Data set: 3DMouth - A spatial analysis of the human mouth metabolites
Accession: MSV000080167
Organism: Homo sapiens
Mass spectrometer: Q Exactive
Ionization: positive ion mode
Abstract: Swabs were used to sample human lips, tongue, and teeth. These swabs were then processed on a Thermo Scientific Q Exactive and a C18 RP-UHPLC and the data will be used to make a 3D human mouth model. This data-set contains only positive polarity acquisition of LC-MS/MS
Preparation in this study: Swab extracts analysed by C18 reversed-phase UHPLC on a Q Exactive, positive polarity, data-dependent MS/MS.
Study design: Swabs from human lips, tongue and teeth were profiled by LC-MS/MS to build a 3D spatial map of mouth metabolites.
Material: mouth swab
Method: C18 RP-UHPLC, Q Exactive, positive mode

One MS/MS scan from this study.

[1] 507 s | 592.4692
472.362	22
471.358	61
432.331	34
431.327	100	C24H48O4P+
414.319	21
413.316	73
323.294	43	C21H39O2+
309.278	31	C20H37O2+
207.113	43	C9H20O3P+
167.082	43
149.071	58
103.076	89	C5H11O2+
89.060	21
83.086	25	C6H11+
Interpretation: Tentative composition C32H67NO6P+. The call may need more than this one scan. Estimated probability 0.55.
